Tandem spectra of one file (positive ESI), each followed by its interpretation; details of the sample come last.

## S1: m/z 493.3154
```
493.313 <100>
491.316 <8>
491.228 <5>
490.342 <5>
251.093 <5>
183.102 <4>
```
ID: Ion formula probably C26H46NaO7+. A better scan would help confirm this. Retention time: 647 s.

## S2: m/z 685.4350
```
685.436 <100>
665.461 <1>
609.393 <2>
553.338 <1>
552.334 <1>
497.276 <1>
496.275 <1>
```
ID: Ion formula probably C42H63NaO4P+. This ion alone may not settle the call. Retention time: 653 s.

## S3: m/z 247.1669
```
167.995 <3>
165.113 <15> = C8H13N4+ (loss of C4H6N2)
148.087 <18> = C8H10N3+ (loss of C4H9N3)
125.090 <9>
124.087 <100> = C6H10N3+
107.061 <7> = C6H7N2+
83.058 <5>
```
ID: Ion formula probably C12H19N6+. Retention time: 727 s.

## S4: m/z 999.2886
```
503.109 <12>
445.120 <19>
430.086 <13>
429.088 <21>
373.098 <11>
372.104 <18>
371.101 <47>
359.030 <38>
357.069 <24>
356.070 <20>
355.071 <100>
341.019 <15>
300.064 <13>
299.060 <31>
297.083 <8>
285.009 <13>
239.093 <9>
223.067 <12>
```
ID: Reads as siloxane background ion. Retention time: 661 s.

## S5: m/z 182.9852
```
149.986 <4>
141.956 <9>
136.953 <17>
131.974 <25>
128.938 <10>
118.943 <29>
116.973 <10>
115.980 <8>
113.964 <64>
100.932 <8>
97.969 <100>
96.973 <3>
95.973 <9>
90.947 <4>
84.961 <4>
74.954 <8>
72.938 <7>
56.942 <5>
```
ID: Reads as inorganic or metal-containing ion. Retention time: 740 s.

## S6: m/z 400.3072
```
400.313 <98>
234.197 <19>
233.190 <27>
165.090 <20> = C10H13O2+
133.084 <28>
123.084 <16>
121.065 <100> = C8H9O+
105.048 <16>
```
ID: [M+NH4]+ of C22H38O5; best candidate, uncertain: Triton X-45(n=4), CC(C)(C)CC(C)(C)c1ccc(OCCOCCOCCOCCO)cc1. A better scan would help confirm this. Retention time: 681 s.
Structure candidates for C22H38O5 [M+NH4]+, most likely first: Triton X-45(n=4), CC(C)(C)CC(C)(C)c1ccc(OCCOCCOCCOCCO)cc1: 0.62 | something else: 0.38

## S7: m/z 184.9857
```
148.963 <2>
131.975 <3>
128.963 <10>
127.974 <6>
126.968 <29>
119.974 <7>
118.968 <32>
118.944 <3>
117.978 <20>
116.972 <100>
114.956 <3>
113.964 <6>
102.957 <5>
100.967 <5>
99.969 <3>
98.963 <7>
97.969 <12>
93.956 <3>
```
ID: Reads as inorganic or metal-containing ion. Retention time: 732 s.

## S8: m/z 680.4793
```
665.459 <7>
664.457 <23>
663.452 <53>
609.397 <8>
608.394 <39>
607.391 <89> = C38H56O4P+ (loss of C4H11N)
553.337 <6>
552.333 <30>
551.328 <100> = C34H48O4P+
497.274 <3>
496.270 <27>
495.266 <86> = C30H40O4P+
440.207 <5>
439.204 <16> = C26H32O4P+
383.137 <4>
```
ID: Likely Tris(2,4-di-tert-butylphenyl)phosphate, CC(C)(C)c1ccc(OP(=O)(Oc2ccc(C(C)(C)C)cc2C(C)(C)C)Oc2ccc(C(C)(C)C)cc2C(C)(C)C)c(C(C)(C)C)c1 (C42H63O4P, [M+NH4]+). Retention time: 654 s.
Structure candidates for C42H63O4P [M+NH4]+, most likely first: Tris(2,4-di-tert-butylphenyl)phosphate, CC(C)(C)c1ccc(OP(=O)(Oc2ccc(C(C)(C)C)cc2C(C)(C)C)Oc2ccc(C(C)(C)C)cc2C(C)(C)C)c(C(C)(C)C)c1: 0.80 | something else: 0.20

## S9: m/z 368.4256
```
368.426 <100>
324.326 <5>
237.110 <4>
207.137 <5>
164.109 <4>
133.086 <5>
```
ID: Ion formula probably C25H54N+. Retention time: 659 s.

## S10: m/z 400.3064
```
277.220 <15>
271.156 <36>
233.191 <35>
227.129 <14> = C12H19O4+
209.116 <26>
165.092 <33> = C10H13O2+
139.114 <12>
121.064 <100> = C8H9O+
93.070 <26> = C7H9+
```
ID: [M+NH4]+ of C22H38O5; best candidate, uncertain: Triton X-45(n=4), CC(C)(C)CC(C)(C)c1ccc(OCCOCCOCCOCCO)cc1. A better scan would help confirm this. Retention time: 647 s.
Structure candidates for C22H38O5 [M+NH4]+, most likely first: Triton X-45(n=4), CC(C)(C)CC(C)(C)c1ccc(OCCOCCOCCOCCO)cc1: 0.62 | something else: 0.38

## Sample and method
Species: Homo sapiens
Instrument: maXis
Material: urine
Treatment: flash freeze
Study: Urine Storage Study 5.16.22
